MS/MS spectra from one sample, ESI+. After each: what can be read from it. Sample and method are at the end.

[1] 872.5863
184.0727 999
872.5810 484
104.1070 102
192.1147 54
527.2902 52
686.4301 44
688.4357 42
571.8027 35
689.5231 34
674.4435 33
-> Likely formula C50H82NO9P ([M+H]+, ion C50H83NO9P+). Class: Glycerophospholipids. tR 264 s.
Fragment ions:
  104.1070: C5H14NO+
  184.0727: C5H15NO4P+
  527.2902: C31H44O5P+
  688.4357: C39H63NO7P+
  872.5810: precursor

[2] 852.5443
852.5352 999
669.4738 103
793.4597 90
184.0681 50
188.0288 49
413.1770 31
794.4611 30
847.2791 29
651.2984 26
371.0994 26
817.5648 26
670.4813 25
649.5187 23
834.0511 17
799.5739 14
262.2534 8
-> Ion formula probably C44H80NNaO11P+. tR 266 s.
Chance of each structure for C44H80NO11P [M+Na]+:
  p-isopge2-pc, CCCCCCCCCCCCCCCC(=O)OCC(COP(=O)([O-])OCC[N+](C)(C)C)OC(=O)CCCC=CCC1C(=O)CC(O)C1C=CC(O)CCCCC 15%
  CCCCCCCCCCCCCCCC(=O)OCC(COP(=O)([O-])OCC[N+](C)(C)C)OC(=O)CCCC=CCC(C(C)=O)C(C=O)C=CC(O)CCCCC 5%
  CCCCCCCCCCCCCCCC(=O)OCC(COP(=O)([O-])OCC[N+](C)(C)C)OC(=O)CCCC=CCC(C=O)C(C=CC(O)CCCCC)C(C)=O 4%
  not listed 76%
Fragment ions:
  262.2534: C18H32N+
  793.4597: C41H71NaO11P+ loss of C3H9N
  852.5352: precursor

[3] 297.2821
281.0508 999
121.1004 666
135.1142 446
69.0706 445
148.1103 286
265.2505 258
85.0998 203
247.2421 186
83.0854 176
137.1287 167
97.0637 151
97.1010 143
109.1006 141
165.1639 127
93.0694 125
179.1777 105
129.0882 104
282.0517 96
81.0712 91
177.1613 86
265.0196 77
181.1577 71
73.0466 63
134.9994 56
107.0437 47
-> Likely formula C19H36O2 ([M+H]+, ion C19H37O2+). tR 266 s.

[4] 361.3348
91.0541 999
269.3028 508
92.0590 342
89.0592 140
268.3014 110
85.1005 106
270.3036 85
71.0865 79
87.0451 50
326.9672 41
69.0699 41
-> Ion formula probably C21H45O4+. This scan alone may not settle the call. tR 266 s.
Chance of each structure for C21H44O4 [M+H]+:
  2-[2-(2-pentadecoxyethoxy)ethoxy]ethanol, CCCCCCCCCCCCCCCOCCOCCOCCO 27%
  not listed 73%
Fragment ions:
  69.0699: C5H9+
  71.0865: C5H11+
  85.1005: C6H13+
  91.0541: C7H7+

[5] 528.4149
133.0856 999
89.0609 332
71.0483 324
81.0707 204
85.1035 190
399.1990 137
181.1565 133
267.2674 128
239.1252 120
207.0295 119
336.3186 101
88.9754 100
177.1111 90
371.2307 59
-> [M+NH4]+ of C26H54O9; a weak lead is CCCCCCCCCCOCCOCCOCCOCCOCCOCCOCCOCCO or something close to it. tR 273 s.
Chance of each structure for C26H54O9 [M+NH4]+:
  CCCCCCCCCCOCCOCCOCCOCCOCCOCCOCCOCCO 60%
  not listed 40%
Fragment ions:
  71.0483: C4H7O+
  81.0707: C6H9+
  133.0856: C6H13O3+
  177.1111: C8H17O4+
  267.2674: C18H35O+

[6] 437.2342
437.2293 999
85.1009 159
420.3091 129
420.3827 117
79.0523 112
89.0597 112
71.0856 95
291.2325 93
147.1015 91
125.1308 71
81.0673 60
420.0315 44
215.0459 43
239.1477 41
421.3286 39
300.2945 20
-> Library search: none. Formula: undetermined. Small ions: 89.0597 C4H9O2+, 85.1009 C6H13+, 71.0856 C5H11+. Often a marker: 89.0597 (polyethylene glycol unit); isomers are possible. tR 276 s.

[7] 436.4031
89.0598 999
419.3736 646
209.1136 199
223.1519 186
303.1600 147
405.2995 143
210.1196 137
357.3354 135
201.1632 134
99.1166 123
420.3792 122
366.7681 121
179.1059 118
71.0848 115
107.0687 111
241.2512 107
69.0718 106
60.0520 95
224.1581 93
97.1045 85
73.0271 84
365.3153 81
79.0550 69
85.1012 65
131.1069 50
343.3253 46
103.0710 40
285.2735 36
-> Ion formula probably C24H54NO5+. tR 277 s.
Chance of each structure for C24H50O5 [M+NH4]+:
  2-[2-[2-(2-hexadecoxyethoxy)ethoxy]ethoxy]ethanol, CCCCCCCCCCCCCCCCOCCOCCOCCOCCO 29%
  CCCOCCOCCOCCOCCOCCC(C)CC(C)CCCC(C)C 4%
  not listed 67%
Fragment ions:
  71.0848: C5H11+
  79.0550: C6H7+
  85.1012: C6H13+
  99.1166: C7H15+
  131.1069: C7H15O2+
  201.1632: C15H21+
  357.3354: C22H45O3+ loss of C2H9NO2
  419.3736: C24H51O5+ loss of NH3

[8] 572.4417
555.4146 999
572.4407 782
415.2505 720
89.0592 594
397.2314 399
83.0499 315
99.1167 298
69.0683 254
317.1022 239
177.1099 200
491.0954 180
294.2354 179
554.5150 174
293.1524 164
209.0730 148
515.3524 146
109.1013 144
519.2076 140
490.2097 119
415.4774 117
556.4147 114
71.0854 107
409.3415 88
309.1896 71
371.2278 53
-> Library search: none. Formula: undetermined. Small ions: 109.1013 C8H13+, 99.1167 C7H15+, 89.0592 C4H9O2+, 83.0499 C5H7O+, 71.0854 C5H11+. Often a marker: 89.0592 (polyethylene glycol unit); isomers are possible. tR 281 s.

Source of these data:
MS platform: 6560 Q-TOF LC/MS
Study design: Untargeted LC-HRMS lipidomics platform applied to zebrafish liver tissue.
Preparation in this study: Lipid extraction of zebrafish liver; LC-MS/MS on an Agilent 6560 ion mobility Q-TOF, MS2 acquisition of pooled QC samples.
Run type: pooled QC
Project: Lipidomics of zebrafish liver tissues
Tags: lipidomics
